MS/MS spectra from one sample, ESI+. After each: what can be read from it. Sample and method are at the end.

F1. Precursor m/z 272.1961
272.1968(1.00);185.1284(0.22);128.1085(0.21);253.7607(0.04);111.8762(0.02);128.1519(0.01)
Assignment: Best ion formula, uncertain: C13H26N3O3+. This scan alone may not settle the call. Retention 1027 s.

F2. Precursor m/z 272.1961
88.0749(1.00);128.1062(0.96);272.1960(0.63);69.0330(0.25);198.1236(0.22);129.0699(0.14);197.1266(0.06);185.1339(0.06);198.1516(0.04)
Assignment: Ion C13H26N3O3+, likely [M+H]+ of C13H25N3O3; structure open. This scan alone may not settle the call. Confidence 0.73. Retention 1027 s.
Peak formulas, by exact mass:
  69.0330 C4H5O+
  88.0749 C4H10NO+
  128.1062 C7H14NO+
  129.0699 C10H9+
  198.1236 C9H16N3O2+
  272.1960 C13H26N3O3+ precursor

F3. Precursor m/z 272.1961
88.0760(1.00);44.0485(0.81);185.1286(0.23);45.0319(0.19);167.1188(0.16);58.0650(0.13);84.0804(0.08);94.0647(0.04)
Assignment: Ion C13H26N3O3+, likely [M+H]+ of C13H25N3O3; structure open. This scan alone may not settle the call. Confidence 0.73. Retention 1027 s.
Peak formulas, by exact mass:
  44.0485 C2H6N+
  58.0650 C3H8N+
  84.0804 C5H10N+
  88.0760 C4H10NO+
  94.0647 C6H8N+
  185.1286 C9H17N2O2+

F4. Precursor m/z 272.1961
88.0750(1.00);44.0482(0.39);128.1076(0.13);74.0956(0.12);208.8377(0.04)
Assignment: Ion C13H26N3O3+, likely [M+H]+ of C13H25N3O3; structure open. This scan alone may not settle the call. Confidence 0.73. Retention 1031 s.
Peak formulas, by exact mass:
  74.0956 C4H12N+
  88.0750 C4H10NO+
  128.1076 C7H14NO+

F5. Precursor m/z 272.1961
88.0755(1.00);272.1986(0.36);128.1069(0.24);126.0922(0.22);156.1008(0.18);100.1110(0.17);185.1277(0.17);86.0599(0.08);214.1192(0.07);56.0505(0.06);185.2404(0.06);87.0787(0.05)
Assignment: Best ion formula, uncertain: C13H26N3O3+. This scan alone may not settle the call. Confidence 0.73. Retention 1035 s.
Peak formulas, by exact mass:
  86.0599 C4H8NO+
  88.0755 C4H10NO+
  100.1110 C6H14N+
  128.1069 C7H14NO+
  156.1008 C8H14NO2+
  185.1277 C9H17N2O2+
  214.1192 C9H16N3O3+
  272.1986 C13H26N3O3+ precursor

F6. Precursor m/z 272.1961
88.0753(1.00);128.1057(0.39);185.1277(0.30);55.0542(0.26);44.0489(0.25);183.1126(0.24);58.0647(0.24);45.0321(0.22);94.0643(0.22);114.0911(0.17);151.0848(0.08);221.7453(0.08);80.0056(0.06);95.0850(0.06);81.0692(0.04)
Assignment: Best ion formula, uncertain: C13H26N3O3+. This scan alone may not settle the call. Confidence 0.71. Retention 1037 s.
Peak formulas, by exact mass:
  44.0489 C2H6N+
  55.0542 C4H7+
  58.0647 C3H8N+
  88.0753 C4H10NO+
  94.0643 C6H8N+
  95.0850 C7H11+
  114.0911 C6H12NO+
  128.1057 C7H14NO+
  183.1126 C9H15N2O2+
  185.1277 C9H17N2O2+

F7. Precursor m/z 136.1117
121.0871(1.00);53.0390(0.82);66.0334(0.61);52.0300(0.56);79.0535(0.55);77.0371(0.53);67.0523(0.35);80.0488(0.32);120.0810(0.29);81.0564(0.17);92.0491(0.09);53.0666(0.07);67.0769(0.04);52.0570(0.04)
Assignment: Ion formula C9H14N+; adduct and structure open. Confidence 0.99. Retention 1038 s.
Peak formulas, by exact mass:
  53.0390 C4H5+
  66.0334 C4H4N+
  79.0535 C6H7+
  80.0488 C5H6N+
  92.0491 C6H6N+
  120.0810 C8H10N+

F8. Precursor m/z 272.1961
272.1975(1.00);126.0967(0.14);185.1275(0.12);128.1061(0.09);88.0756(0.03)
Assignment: Ion C13H26N3O3+, likely [M+H]+ of C13H25N3O3; structure open. This scan alone may not settle the call. Confidence 0.71. Retention 1040 s.
Peak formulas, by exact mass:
  88.0756 C4H10NO+
  128.1061 C7H14NO+
  185.1275 C9H17N2O2+
  272.1975 C13H26N3O3+ precursor

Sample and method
Source: Aspergillus section Flavi
Instrument: Agilent Quadrupole Time-of-Flight LC/MS
Preparation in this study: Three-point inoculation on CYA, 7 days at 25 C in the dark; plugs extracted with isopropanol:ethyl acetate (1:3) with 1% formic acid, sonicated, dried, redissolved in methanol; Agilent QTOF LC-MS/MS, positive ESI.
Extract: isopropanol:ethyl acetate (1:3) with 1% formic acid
Material: agar culture plugs
Time: 7 days
Medium: Czapek yeast agar (CYA)
Data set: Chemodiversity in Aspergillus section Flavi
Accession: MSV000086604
